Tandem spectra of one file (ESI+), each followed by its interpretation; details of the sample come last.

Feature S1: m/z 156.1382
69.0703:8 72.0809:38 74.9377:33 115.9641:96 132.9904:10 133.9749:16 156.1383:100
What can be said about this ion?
Ion C9H18NO+, likely [M+H]+ of C9H17NO; structure open. Elutes at 232 s.

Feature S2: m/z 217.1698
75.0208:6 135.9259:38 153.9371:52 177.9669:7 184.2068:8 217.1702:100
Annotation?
Ion formula probably C14H21N2+. Elutes at 195 s.

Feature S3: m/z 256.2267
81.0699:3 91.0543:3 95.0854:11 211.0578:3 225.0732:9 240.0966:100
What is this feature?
Ion C15H30NO2+, likely [M+NH4]+ of C15H26O2; structure open. Some main peaks are unassigned, so the spectrum may be mixed. Elutes at 147 s.

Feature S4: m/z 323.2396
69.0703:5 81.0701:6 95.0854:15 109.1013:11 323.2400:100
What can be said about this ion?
Ion formula probably C20H35OS+. Another ion of the same compound would help confirm this. Estimated probability 0.69. Elutes at 165 s.
Fragment ions: 323.2400 C20H35OS+ precursor; 109.1013 C8H13+; 95.0854 C7H11+; 81.0701 C6H9+; 69.0703 C5H9+

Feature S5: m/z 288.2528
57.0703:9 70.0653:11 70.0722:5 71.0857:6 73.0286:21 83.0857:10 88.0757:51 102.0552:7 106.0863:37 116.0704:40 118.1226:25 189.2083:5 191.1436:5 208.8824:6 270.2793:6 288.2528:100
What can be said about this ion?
Ion C16H34NO3+, likely [M+H]+ of C16H33NO3; structure open. Estimated probability 0.80. Elutes at 143 s.
Fragment ions: 288.2528 C16H34NO3+ precursor; 118.1226 C6H16NO+; 116.0704 C5H10NO2+; 106.0863 C4H12NO2+; 102.0552 C4H8NO2+; 88.0757 C4H10NO+; 83.0857 C6H11+; 73.0286 C3H5O2+; 71.0857 C5H11+; 70.0653 C4H8N+; 57.0703 C4H9+

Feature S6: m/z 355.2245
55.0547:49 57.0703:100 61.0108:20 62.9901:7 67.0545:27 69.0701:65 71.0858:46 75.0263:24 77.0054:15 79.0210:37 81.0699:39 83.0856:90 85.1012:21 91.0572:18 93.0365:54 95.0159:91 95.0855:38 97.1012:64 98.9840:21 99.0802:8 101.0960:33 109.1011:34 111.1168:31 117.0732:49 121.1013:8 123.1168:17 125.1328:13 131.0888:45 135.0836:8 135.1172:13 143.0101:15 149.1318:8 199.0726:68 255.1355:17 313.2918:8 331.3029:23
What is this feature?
No confident match or formula. Elutes at 154 s.

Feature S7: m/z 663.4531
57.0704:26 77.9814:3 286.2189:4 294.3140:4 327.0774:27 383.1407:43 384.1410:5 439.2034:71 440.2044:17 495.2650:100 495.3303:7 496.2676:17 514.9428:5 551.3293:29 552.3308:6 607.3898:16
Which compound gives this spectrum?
[M+H]+ of C42H63O4P, probably Tris(2,4-di-tert-butylphenyl)phosphate, CC(C)(C)c1ccc(OP(=O)(Oc2ccc(C(C)(C)C)cc2C(C)(C)C)Oc2ccc(C(C)(C)C)cc2C(C)(C)C)c(C(C)(C)C)c1. Estimated probability 0.81. Elutes at 246 s.
Fragment ions: 607.3898 C38H56O4P+; 551.3293 C34H48O4P+; 495.2650 C30H40O4P+; 439.2034 C26H32O4P+; 383.1407 C22H24O4P+; 327.0774 C18H16O4P+; 57.0704 C4H9+ (piece *C(C)(C)C)
Structure candidates for C42H63O4P [M+H]+, most likely first: Tris(2,4-di-tert-butylphenyl)phosphate, CC(C)(C)c1ccc(OP(=O)(Oc2ccc(C(C)(C)C)cc2C(C)(C)C)Oc2ccc(C(C)(C)C)cc2C(C)(C)C)c(C(C)(C)C)c1 (81%); other (19%)

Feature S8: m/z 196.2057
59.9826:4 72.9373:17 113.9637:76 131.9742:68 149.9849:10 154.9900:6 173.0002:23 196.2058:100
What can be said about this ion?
Likely inorganic or metal-containing ion. Estimated probability 0.80. Elutes at 222 s.

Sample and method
MS platform: Q Exactive
Run type: blank
Method: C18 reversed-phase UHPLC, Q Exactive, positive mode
Project: SEED - Rat Cecum
